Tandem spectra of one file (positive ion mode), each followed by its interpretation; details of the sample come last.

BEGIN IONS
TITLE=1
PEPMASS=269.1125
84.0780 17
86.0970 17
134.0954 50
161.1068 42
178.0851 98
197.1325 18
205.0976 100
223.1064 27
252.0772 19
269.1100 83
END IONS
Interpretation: Mass differences fit CH2O2 to 223.1064. Best ion formula, uncertain: C12H17N2O5+. A better scan would help confirm this. Retention 2.2 min.

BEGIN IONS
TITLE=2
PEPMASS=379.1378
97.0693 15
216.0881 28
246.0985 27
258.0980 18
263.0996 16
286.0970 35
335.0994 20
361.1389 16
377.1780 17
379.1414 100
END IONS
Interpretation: No confident formula. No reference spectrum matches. Retention 2.2 min.

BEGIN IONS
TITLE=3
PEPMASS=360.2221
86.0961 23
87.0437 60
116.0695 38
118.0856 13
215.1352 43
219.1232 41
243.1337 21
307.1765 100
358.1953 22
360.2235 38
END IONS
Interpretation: Small ions: 118.0856 C5H12NO2+, 116.0695 C5H10NO2+, 87.0437 C4H7O2+, 86.0961 C5H12N+. No confident formula. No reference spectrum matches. Retention 2.2 min.

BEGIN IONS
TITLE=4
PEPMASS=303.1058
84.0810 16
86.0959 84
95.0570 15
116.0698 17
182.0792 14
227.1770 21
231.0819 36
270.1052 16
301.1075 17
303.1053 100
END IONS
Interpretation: Assigned ions: 116.0698 C5H10NO2+, 86.0959 C5H12N+, 84.0810 C5H10N+. Best ion formula, uncertain: C12H16N4NaO4+. Retention 2.2 min.

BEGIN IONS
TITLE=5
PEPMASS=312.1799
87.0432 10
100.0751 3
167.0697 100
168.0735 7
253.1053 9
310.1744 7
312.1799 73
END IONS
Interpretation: Assigned ions: 253.1053 C13H17O5+, 167.0697 C9H11O3+, 87.0432 C4H7O2+. Ion C16H26NO5+, likely [M]+ of C16H26NO5; structure open. Confidence 0.74. Retention 2.3 min.

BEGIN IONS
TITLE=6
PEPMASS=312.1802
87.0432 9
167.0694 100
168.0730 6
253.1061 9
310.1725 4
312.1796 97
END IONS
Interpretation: Ion C16H26NO5+, likely [M]+ of C16H26NO5; structure open. Confidence 0.75. Retention 2.4 min.

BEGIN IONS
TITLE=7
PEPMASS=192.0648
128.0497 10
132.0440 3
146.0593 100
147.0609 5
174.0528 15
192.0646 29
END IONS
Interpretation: Mass differences fit H2O to 174.0528, CH2O2 to 146.0593. Peaks explained: 146.0593 C9H8NO+, 128.0497 C9H6N+. Likely (2-oxo-2,3-dihydro-1H-indol-3-yl)acetic acid, O=C(O)CC1C(O)=Nc2ccccc21 (C10H9NO3, [M+H]+). Confidence 0.78. Retention 2.4 min.
Chance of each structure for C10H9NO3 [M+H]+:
- (2-oxo-2,3-dihydro-1H-indol-3-yl)acetic acid, O=C(O)CC1C(O)=Nc2ccccc21: 0.78
- 4-hydroxy-1,2-dihydroquinoline-2-carboxylic acid, O=C(O)C1C=C(O)c2ccccc2N1: 0.03
- other: 0.19

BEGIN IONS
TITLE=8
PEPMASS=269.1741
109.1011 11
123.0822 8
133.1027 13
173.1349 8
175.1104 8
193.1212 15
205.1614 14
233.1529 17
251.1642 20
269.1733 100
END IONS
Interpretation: Mass differences fit 2 H2O to 233.1529. Peaks explained: 251.1642 C15H23O3+, 233.1529 C15H21O2+, 193.1212 C12H17O2+, 109.1011 C8H13+. The ion is C15H25O4+. Retention 2.4 min.

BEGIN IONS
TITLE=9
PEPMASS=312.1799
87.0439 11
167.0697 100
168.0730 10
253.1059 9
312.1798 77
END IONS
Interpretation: Peaks explained: 253.1059 C13H17O5+, 167.0697 C9H11O3+, 87.0439 C4H7O2+. Ion C16H26NO5+, likely [M]+ of C16H26NO5; structure open. Confidence 0.75. Retention 2.4 min.

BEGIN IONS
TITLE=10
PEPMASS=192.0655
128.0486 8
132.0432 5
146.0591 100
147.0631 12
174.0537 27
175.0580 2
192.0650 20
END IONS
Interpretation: Mass differences fit H2O to 174.0537, CH2O2 to 146.0591. Peaks explained: 174.0537 C10H8NO2+, 146.0591 C9H8NO+. Likely (2-oxo-2,3-dihydro-1H-indol-3-yl)acetic acid, O=C(O)CC1C(O)=Nc2ccccc21 (C10H9NO3, [M+H]+). Confidence 0.78. Retention 2.4 min.
Chance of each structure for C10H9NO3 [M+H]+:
- (2-oxo-2,3-dihydro-1H-indol-3-yl)acetic acid, O=C(O)CC1C(O)=Nc2ccccc21: 0.78
- 4-hydroxy-1,2-dihydroquinoline-2-carboxylic acid, O=C(O)C1C=C(O)c2ccccc2N1: 0.03
- other: 0.19

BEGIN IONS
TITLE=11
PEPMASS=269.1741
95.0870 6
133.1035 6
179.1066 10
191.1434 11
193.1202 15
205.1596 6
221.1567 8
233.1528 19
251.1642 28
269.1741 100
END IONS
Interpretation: Mass differences fit 2 H2O to 233.1528. Fragment formulas: 251.1642 C15H23O3+, 233.1528 C15H21O2+, 193.1202 C12H17O2+, 179.1066 C11H15O2+. Ion C15H25O4+, likely [M+H]+ of C15H24O4; structure open. Confidence 0.85. Retention 2.4 min.
Chance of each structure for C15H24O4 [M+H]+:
- Deoxydihydro-artemisinin, CC1CCC2C(C)C(O)OC3OC4(C)CCC1C32O4: 0.10
- CC1CCC2C(C)COC3OC4(C)CCC1C32OO4: 0.03
- other: 0.87

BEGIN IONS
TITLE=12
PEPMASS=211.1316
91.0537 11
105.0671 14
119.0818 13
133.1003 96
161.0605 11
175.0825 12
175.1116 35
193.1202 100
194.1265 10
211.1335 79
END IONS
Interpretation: Mass differences fit H2O to 193.1202. Tentative formulas, best first: C12H19O3+ (score 0.76, explains 45%). Top candidate: [M+H]+ of C12H18O3. Under C12H19O3+: fragment formulas: 193.1202 C12H17O2+, 175.1116 C12H15O+, 133.1003 C10H13+, 91.0537 C7H7+. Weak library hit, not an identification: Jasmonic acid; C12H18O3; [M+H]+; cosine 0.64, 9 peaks. Retention 2.4 min.

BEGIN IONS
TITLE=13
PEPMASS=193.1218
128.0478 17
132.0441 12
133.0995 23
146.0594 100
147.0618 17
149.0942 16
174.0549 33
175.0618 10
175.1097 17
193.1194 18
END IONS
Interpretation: Mass differences fit H2O to 175.1097, C2H4O2 to 133.0995. Best ion formula, uncertain: C12H17O2+. A better scan would help confirm this. Some main peaks are unassigned, so the spectrum may be mixed. Retention 2.4 min.

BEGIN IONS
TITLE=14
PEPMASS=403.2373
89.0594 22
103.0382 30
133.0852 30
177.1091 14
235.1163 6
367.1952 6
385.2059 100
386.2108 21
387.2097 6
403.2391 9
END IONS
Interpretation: Probably not a sample metabolite as such: magnesium adduct ion, MgC14H36N4O6Na+. Confidence 0.73. Retention 2.5 min.

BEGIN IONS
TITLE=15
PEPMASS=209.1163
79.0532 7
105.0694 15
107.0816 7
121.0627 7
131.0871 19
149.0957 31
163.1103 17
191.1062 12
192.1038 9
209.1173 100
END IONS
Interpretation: Mass differences fit CH2O2 to 163.1103, C2H4O2 to 149.0957. Small ions: 149.0957 C10H13O+, 105.0694 C8H9+, 79.0532 C6H7+. No confident formula. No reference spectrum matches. Retention 2.5 min.

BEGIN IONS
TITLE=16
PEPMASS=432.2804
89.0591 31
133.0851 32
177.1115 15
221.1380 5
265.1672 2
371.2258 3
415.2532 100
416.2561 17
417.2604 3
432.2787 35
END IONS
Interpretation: Mass differences fit NH3 to 415.2532. Assigned ions: 415.2532 C18H39O10+, 133.0851 C6H13O3+. Likely Nonaethylene glycol, OCCOCCOCCOCCOCCOCCOCCOCCOCCO (C18H38O10, [M+NH4]+). Confidence 0.87. Retention 2.6 min.
Chance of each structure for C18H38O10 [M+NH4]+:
- Nonaethylene glycol, OCCOCCOCCOCCOCCOCCOCCOCCOCCO: 0.87
- other: 0.13

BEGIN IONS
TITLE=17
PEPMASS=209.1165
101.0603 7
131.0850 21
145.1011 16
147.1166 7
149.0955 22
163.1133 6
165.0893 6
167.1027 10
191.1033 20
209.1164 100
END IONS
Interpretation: Mass differences fit C2H4O2 to 149.0955. Small ions: 147.1166 C11H15+, 145.1011 C11H13+, 131.0850 C10H11+. No confident formula. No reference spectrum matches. Retention 2.6 min.

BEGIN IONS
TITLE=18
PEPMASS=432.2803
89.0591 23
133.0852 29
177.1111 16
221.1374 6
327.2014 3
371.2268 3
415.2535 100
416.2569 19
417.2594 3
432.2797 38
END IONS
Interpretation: Mass differences fit NH3 to 415.2535. Fragment formulas: 415.2535 C18H39O10+, 133.0852 C6H13O3+, 89.0591 C4H9O2+. Likely Nonaethylene glycol, OCCOCCOCCOCCOCCOCCOCCOCCOCCO (C18H38O10, [M+NH4]+). Confidence 0.87. Retention 2.6 min.
Chance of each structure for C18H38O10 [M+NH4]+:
- Nonaethylene glycol, OCCOCCOCCOCCOCCOCCOCCOCCOCCO: 0.87
- other: 0.13

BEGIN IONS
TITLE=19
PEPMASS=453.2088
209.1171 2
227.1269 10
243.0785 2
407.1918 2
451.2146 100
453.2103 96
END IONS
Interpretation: The ion is C18H38KO10+. Another ion of the same compound would help confirm this. Retention 2.6 min.

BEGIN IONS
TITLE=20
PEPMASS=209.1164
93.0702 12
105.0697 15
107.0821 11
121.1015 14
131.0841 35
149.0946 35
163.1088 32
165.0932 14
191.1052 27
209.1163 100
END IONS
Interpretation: Mass differences fit H2O to 191.1052, C2H4O2 to 149.0946. Small ions: 131.0841 C10H11+, 121.1015 C9H13+, 105.0697 C8H9+, 93.0702 C7H9+. No confident formula. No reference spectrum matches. Retention 2.6 min.

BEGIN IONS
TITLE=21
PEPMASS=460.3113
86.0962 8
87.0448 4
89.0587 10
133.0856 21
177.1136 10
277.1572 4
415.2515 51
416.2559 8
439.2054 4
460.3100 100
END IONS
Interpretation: Mass differences fit C2H7N to 415.2515. Best ion formula, uncertain: C20H46NO10+. A better scan would help confirm this. Confidence 0.84. Retention 2.6 min.

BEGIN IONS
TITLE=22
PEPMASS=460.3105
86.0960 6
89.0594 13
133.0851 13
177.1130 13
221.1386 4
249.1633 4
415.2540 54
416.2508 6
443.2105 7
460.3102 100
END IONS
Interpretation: Best ion formula, uncertain: C20H46NO10+. A better scan would help confirm this. Confidence 0.85. Retention 2.6 min.

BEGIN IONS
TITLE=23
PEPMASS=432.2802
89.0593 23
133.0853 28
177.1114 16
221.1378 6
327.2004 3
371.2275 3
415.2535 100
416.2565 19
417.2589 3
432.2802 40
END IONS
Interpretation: Mass differences fit NH3 to 415.2535. Main product ions: 415.2535 C18H39O10+, 133.0853 C6H13O3+. Likely Nonaethylene glycol, OCCOCCOCCOCCOCCOCCOCCOCCOCCO (C18H38O10, [M+NH4]+). Class: Organooxygen compounds. Confidence 0.87. Retention 2.6 min.
Chance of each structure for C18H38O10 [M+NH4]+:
- Nonaethylene glycol, OCCOCCOCCOCCOCCOCCOCCOCCOCCO: 0.87
- other: 0.13

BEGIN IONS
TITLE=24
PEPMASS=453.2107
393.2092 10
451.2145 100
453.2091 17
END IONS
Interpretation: Best ion formula, uncertain: C18H38KO10+. Another ion of the same compound would help confirm this. Some main peaks are unassigned, so the spectrum may be mixed. Retention 2.6 min.

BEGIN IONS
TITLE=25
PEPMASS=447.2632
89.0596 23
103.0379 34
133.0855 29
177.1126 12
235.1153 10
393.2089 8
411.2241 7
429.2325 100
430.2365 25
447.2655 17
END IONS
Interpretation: Small ions: 133.0855 C6H13O3+, 103.0379 C4H7O3+, 89.0596 C4H9O2+. No confident formula. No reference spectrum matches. Retention 2.6 min.

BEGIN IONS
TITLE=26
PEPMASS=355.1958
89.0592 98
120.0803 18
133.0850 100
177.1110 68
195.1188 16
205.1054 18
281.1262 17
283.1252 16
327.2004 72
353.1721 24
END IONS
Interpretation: Mass differences fit CO to 327.2004. Small ions: 120.0803 C8H10N+, 89.0592 C4H9O2+. No confident formula. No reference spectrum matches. Retention 2.6 min.

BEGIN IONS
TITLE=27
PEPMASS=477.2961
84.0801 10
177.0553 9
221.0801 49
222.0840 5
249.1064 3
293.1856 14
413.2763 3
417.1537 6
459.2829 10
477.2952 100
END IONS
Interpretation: Mass differences fit H2O to 459.2829. Best ion formula, uncertain: C26H41N2O6+. A better scan would help confirm this. Confidence 0.80. Retention 2.6 min.

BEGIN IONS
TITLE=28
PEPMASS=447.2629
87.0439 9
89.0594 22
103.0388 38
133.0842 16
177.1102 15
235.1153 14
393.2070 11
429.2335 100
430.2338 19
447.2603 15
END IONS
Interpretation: Mass differences fit NH3 to 430.2338. Small ions: 103.0388 C4H7O3+, 89.0594 C4H9O2+, 87.0439 C4H7O2+. No confident formula. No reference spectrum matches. Retention 2.6 min.

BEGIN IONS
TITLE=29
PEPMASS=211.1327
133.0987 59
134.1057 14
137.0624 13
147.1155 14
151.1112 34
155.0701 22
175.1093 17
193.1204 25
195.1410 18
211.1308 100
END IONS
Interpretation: Mass differences fit H2O to 193.1204, C4H8 to 155.0701, C2H4O2 to 151.1112, CH2O2 + H2O to 147.1155. Main product ions: 193.1204 C12H17O2+, 155.0701 C8H11O3+, 151.1112 C10H15O+, 147.1155 C11H15+. The ion is C12H19O3+. Retention 2.6 min.

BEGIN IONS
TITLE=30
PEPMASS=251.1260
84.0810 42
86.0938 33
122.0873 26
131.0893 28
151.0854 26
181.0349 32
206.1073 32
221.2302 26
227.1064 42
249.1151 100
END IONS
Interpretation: Small ions: 84.0810 C5H10N+. No confident formula. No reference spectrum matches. Retention 2.7 min.

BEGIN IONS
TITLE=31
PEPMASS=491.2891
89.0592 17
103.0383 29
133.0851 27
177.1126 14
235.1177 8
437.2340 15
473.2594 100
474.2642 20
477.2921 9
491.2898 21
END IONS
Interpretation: Best ion formula, uncertain: C28H44O5P+. The call may need more than this one scan. Retention 2.7 min.

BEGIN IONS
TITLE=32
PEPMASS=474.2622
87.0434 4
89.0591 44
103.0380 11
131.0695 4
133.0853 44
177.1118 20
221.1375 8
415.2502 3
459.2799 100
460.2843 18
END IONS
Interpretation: Small ions: 103.0380 C4H7O3+, 89.0591 C4H9O2+. No confident formula. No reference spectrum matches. Retention 2.7 min.

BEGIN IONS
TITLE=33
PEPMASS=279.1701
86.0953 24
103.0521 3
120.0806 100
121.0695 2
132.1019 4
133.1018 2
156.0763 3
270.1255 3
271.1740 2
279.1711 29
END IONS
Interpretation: Fragment formulas: 120.0806 C8H10N+, 86.0953 C5H12N+. [M+H]+ of C15H22N2O3; a weak lead is H-Phe-Leu-OH, CC(C)CC(NC(=O)C(N)Cc1ccccc1)C(=O)O or something close to it. Confidence 0.53. Retention 2.7 min.

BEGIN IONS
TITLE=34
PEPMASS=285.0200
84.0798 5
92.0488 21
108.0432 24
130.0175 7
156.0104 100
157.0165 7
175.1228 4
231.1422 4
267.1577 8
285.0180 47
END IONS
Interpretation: Likely Sulfachloropyridazine, Nc1ccc(S(=O)(=O)Nc2ccc(Cl)nn2)cc1 (C10H9ClN4O2S, [M+H]+). Confidence 0.86. Retention 2.7 min.
Chance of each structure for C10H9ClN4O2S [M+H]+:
- Sulfachloropyridazine, Nc1ccc(S(=O)(=O)Nc2ccc(Cl)nn2)cc1: 0.86
- Sulfaclozine, Nc1ccc(S(=O)(=O)Nc2cncc(Cl)n2)cc1: 0.04
- other: 0.10

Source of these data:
Organism or sample type: Homo sapiens
Acquired on: maXis
Study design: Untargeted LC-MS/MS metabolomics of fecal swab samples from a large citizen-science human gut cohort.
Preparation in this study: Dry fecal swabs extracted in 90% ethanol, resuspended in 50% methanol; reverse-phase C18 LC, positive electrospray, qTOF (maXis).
Material: feces
Extract: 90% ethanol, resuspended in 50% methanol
Clinical group: healthy
Study: AmericanGut3K dataset
